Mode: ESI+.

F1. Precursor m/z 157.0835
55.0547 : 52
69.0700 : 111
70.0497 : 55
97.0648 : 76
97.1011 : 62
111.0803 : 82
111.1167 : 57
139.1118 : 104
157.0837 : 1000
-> Ion formula probably C6H14NaO3+. The call may need more than this one scan. It comes off at 32.3 min.

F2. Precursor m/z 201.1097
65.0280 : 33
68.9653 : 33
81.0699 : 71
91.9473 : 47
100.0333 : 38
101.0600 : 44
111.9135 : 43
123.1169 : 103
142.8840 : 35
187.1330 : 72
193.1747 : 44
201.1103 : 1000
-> Ion formula probably C8H18NaO4+. A better scan would help confirm this. It comes off at 32.4 min.

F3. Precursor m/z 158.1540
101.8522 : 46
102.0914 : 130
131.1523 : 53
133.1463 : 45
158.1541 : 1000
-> Losses from the precursor: C4H8 to 102.0914. Ion C9H20NO+, likely [M+H]+ of C9H19NO; structure open. It comes off at 32.6 min.

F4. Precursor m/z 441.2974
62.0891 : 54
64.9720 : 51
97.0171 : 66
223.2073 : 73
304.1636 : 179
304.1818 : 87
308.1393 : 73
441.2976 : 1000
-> Ion formula C26H42NaO4+; adduct and structure open. This ion alone may not settle the call. It comes off at 32.7 min.

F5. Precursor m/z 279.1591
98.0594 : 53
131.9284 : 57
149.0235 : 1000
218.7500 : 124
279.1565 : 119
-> Ion C16H23O4+, likely [M+H]+ of C16H22O4; structure open. Likely class: Benzene and substituted derivatives. It comes off at 32.7 min.
Ranked candidates for C16H22O4 [M+H]+: 0.26 Dibutyl phthalate, CCCCOC(=O)c1ccccc1C(=O)OCCCC | 0.05 Octyl hydrogen phthalate, CCCCCCCCOC(=O)c1ccccc1C(=O)O | 0.05 Diisobutyl phthalate, CC(C)COC(=O)c1ccccc1C(=O)OCC(C)C | 0.64 none of these

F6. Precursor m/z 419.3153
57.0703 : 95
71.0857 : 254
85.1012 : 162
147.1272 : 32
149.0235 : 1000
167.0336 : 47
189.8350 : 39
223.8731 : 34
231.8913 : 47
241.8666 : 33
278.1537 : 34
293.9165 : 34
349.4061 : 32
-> Low-mass fragments fit 85.1012 C6H13+, 71.0857 C5H11+, 57.0703 C4H9+. Tentative formulas, best first: C26H43O4+, score 0.85. Top candidate: [M+H]+ of C26H42O4. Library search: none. It comes off at 32.9 min.

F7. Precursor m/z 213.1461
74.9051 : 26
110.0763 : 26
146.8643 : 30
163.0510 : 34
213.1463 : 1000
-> Ion formula C10H22NaO3+; adduct and structure open. This ion alone may not settle the call. It comes off at 33.0 min.

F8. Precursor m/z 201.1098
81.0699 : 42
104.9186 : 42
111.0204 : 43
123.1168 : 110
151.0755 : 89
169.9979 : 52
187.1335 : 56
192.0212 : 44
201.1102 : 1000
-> Ion formula probably C8H18NaO4+. The call may need more than this one scan. It comes off at 33.2 min.

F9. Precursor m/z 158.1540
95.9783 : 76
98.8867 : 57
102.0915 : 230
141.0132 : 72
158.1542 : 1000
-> Losses from the precursor: C4H8 to 102.0915. Ion C9H20NO+, likely [M+H]+ of C9H19NO; structure open. It comes off at 33.3 min.

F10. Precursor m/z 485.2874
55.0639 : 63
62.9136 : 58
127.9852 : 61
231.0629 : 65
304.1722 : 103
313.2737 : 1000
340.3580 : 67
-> Tentatively the lipid LPG 16:0 (C22H45O9P, [M+H]+). It comes off at 33.4 min.

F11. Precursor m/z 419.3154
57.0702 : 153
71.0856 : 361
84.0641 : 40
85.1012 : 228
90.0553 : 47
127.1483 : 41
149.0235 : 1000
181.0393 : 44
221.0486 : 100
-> Low-mass fragments fit 85.1012 C6H13+, 71.0856 C5H11+, 57.0702 C4H9+. Tentative formulas, best first: C26H43O4+, score 0.85. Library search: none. It comes off at 33.6 min.

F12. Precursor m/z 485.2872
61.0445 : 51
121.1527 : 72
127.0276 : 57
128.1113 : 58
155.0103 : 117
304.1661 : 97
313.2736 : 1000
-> Tentatively the lipid LPG 16:0 (C22H45O9P, [M+H]+). It comes off at 33.8 min.

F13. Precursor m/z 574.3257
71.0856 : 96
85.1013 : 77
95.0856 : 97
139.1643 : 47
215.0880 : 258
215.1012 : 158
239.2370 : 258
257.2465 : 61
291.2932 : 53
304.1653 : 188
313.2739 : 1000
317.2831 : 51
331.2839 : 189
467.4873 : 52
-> Tentatively the lipid SQMG 16:0 (C25H48O11S, [M+NH4]+). It comes off at 34.0 min.

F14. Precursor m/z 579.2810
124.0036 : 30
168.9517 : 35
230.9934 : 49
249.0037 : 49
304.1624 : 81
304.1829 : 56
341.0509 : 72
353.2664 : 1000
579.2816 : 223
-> Likely the lipid SQMG 16:0 (C25H48O11S, [M+Na]+). It comes off at 34.0 min.

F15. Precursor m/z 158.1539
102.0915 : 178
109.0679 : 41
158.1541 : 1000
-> Losses from the precursor: C4H8 to 102.0915. Ion C9H20NO+, likely [M+H]+ of C9H19NO; structure open. A better scan would help confirm this. It comes off at 34.0 min.

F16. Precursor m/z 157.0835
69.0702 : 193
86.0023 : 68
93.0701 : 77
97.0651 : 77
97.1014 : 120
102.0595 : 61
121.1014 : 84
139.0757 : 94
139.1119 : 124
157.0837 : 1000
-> Ion formula probably C6H14NaO3+. The call may need more than this one scan. It comes off at 34.0 min.

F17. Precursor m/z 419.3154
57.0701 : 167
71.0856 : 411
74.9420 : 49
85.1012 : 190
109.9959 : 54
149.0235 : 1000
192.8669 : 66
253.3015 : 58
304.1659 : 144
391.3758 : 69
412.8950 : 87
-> Low-mass fragments fit 85.1012 C6H13+, 71.0856 C5H11+, 57.0701 C4H9+. Tentative formulas, best first: C26H43O4+, score 0.71. Top candidate: [M+H]+ of C26H42O4. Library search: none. It comes off at 34.2 min.

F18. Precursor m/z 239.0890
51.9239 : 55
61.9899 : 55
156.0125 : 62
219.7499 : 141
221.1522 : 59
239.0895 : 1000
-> Ion formula probably C10H16NaO5+. This ion alone may not settle the call. It comes off at 34.5 min.

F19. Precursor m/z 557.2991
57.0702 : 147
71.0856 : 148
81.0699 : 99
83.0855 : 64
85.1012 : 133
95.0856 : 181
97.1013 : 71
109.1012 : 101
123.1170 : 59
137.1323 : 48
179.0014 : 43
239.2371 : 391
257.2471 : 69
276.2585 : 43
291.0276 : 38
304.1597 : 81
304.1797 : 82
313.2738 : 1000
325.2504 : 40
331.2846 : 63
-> Likely the lipid SQMG 16:0 (C25H48O11S, [M+H]+). It comes off at 34.6 min.

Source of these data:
Listed for the study as a whole: Synechococcus, environmental samples
MS platform: Q Exactive HF
Preparation in this study: Extracts analysed by reversed-phase LC-MS/MS on a Q Exactive HF in positive mode; triplicate injections.
Sample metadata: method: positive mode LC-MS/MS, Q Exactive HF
Project: DOM Interlab-LCMS 2021 - Lab24
